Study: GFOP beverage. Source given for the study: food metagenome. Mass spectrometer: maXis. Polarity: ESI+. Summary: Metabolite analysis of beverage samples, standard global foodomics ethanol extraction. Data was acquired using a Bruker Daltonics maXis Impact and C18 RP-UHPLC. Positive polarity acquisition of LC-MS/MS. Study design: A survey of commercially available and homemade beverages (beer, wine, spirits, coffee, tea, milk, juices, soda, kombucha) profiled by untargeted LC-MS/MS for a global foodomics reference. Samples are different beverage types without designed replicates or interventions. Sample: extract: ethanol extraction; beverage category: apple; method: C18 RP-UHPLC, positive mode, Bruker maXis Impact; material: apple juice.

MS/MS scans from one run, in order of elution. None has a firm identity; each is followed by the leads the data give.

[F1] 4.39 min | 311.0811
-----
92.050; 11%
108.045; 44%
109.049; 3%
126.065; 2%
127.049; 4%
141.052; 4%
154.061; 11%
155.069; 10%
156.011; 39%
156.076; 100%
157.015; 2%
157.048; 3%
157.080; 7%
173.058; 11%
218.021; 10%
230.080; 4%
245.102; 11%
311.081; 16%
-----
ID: [M+H]+ of C12H14N4O4S, probably Sulfadimethoxine, COc1cc(NS(=O)(=O)c2ccc(N)cc2)nc(OC)n1.
Candidates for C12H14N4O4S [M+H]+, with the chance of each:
- Sulfadimethoxine, COc1cc(NS(=O)(=O)c2ccc(N)cc2)nc(OC)n1: 0.79
- sulphamoprine, COc1cc(OC)nc(NS(=O)(=O)c2ccc(N)cc2)n1: 0.09
- Sulfadoxine, COc1ncnc(NS(=O)(=O)c2ccc(N)cc2)c1OC: 0.05
- something else: 0.07
Peak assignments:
- 311.081 precursor
- 245.102 C12H13N4O2+ (H2O2S lost)
- 218.021 C6H8N3O4S+ (piece *S(=O)(=O)Nc1cc(OC)nc(OC)n1)
- 173.058 C9H7N3O+•
- 156.076 C6H10N3O2+ (piece *Nc1cc(OC)nc(OC)n1)
- 156.011 C6H6NO2S+ (piece *S(=O)(=O)c1ccc(N)cc1)
- 154.061 C6H8N3O2+ (piece *Nc1cc(OC)nc(OC)n1)
- 127.049 C5H7N2O2+
- 108.045 C6H6NO+
- 92.050 C6H6N+ (piece *c1ccc(N)cc1)

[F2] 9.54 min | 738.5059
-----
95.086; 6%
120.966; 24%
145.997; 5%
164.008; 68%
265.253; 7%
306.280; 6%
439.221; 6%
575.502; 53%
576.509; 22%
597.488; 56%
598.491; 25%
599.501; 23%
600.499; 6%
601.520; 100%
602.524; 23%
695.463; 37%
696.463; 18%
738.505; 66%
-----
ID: C39H74NNaO8P+; most likely C39H74NO8P as [M+Na]+. No structure assigned. Class: Glycerophospholipids.
Peak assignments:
- 738.505 precursor
- 695.463 C37H69NaO8P+ (C2H5N lost)
- 599.501 C37H68NaO4+
- 439.221 C21H37NaO6P+
- 306.280 C20H36NO+
- 265.253 C18H33O+
- 164.008 C2H8NNaO4P+
- 145.997 C2H6NNaO3P+
- 95.086 C7H11+

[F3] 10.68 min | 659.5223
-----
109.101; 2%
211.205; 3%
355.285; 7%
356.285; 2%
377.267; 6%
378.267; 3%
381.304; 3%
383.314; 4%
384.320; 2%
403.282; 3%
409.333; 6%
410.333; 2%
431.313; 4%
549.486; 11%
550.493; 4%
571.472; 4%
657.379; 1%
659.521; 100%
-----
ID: Ion formula probably C39H72NaO6+.
Peak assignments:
- 659.521 precursor
- 431.313 C25H44NaO4+
- 409.333 C25H45O4+
- 403.282 C23H40NaO4+
- 355.285 C21H39O4+
- 211.205 C14H27O+
- 109.101 C8H13+

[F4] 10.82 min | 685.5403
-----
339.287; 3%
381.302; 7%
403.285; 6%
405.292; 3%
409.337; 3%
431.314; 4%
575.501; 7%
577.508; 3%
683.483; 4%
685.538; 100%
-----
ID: Ion formula probably C43H73O6+.
Candidates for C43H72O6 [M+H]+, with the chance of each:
- CCCCCCCCC1OC1CCCCCCCC(=O)Oc1cc(C)cc(OC(=O)CCCCCCCC2OC2CCCCCCCC)c1: 0.09
- CCCCCCCCC=CCCCCCCCC(=O)OC(COC(C)=O)COC(=O)C1C(C)=CCC2C1(C)CCC1C(C)(C)CCCC12C (in silico): 0.04
- something else: 0.87
Peak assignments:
- 685.538 precursor
- 575.501 C37H67O4+
- 431.314 C27H43O4+
- 403.285 C25H39O4+
- 381.302 C23H41O4+

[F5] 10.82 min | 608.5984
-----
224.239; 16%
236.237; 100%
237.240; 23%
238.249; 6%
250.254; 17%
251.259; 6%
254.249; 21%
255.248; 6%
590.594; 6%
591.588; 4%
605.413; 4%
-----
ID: A weak lead: Cer 39:1;O2, C39H77NO3, [M+H]+.
Peak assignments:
- 254.249 C16H32NO+
- 250.254 C17H32N+
- 236.237 C16H30N+
- 224.239 C15H30N+

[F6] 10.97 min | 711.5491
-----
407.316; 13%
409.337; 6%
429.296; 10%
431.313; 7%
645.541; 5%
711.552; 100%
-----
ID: Ion formula probably C43H76NaO6+.
Peak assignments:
- 711.552 precursor
- 429.296 C25H42NaO4+

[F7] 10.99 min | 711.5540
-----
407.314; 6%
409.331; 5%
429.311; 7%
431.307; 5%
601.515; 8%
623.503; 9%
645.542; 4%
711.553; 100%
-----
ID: Ion formula probably C43H76NaO6+.

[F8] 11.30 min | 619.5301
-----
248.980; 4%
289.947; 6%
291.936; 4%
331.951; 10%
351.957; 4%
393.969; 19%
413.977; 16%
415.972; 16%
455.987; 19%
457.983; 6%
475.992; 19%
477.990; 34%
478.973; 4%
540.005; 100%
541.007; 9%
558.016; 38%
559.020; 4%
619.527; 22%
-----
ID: Ion formula probably C39H71O5+. This scan alone may not settle the call. Much of the strong signal is not assigned to this ion.

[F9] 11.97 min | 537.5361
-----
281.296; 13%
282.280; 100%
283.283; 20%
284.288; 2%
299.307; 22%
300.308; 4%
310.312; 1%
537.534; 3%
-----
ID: [M+H]+ of C34H68N2O2; a weak lead is N-[2-(hexadecanoylamino)ethyl]hexadecanamide, CCCCCCCCCCCCCCCC(=O)NCCNC(=O)CCCCCCCCCCCCCCC or something close to it. Class: Fatty Acyls.
Candidates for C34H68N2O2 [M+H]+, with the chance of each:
- N-[2-(hexadecanoylamino)ethyl]hexadecanamide, CCCCCCCCCCCCCCCC(=O)NCCNC(=O)CCCCCCCCCCCCCCC: 0.68
- something else: 0.32
Peak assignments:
- 537.534 precursor
- 299.307 C18H39N2O+
- 282.280 C18H36NO+
- 281.296 C18H37N2+

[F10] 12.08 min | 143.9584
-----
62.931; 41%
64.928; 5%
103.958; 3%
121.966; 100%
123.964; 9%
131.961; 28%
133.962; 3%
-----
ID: Likely inorganic or metal-containing ion.

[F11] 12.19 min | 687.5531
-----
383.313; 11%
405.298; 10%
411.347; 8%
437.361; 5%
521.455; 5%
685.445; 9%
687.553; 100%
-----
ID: Ion formula probably C41H76NaO6+.

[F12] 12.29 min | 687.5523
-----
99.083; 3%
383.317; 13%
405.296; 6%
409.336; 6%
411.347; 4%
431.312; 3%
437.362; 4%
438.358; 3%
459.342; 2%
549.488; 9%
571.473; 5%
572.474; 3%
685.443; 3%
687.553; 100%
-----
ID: C41H76NaO6+; most likely C41H76O6 as [M+Na]+. No structure assigned. This scan alone may not settle the call.
Peak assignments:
- 687.553 precursor
- 571.473 C35H64NaO4+
- 459.342 C27H48NaO4+
- 431.312 C25H44NaO4+
- 405.296 C23H42NaO4+
- 383.317 C23H43O4+

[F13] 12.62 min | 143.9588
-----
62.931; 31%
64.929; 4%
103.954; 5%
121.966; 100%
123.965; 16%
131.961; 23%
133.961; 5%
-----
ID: Likely inorganic or metal-containing ion.

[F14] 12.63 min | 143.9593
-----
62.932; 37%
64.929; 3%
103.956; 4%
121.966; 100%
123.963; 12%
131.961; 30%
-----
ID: Likely inorganic or metal-containing ion.

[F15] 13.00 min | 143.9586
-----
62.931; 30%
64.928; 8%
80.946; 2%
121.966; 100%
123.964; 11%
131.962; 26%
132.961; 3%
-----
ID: Likely inorganic or metal-containing ion.

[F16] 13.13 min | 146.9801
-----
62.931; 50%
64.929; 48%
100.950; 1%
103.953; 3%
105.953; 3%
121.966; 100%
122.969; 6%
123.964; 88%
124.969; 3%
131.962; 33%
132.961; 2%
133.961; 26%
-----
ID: Likely inorganic or metal-containing ion.

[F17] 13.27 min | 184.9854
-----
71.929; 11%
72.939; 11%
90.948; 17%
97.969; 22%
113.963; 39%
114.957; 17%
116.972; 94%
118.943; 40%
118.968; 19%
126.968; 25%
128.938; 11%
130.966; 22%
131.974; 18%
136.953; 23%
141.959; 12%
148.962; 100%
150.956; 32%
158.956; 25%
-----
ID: Likely inorganic or metal-containing ion.

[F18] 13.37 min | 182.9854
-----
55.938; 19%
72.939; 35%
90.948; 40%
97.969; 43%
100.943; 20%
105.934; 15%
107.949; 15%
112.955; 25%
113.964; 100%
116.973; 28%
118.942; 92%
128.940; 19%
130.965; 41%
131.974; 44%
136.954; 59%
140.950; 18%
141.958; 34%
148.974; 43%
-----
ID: Likely inorganic or metal-containing ion.
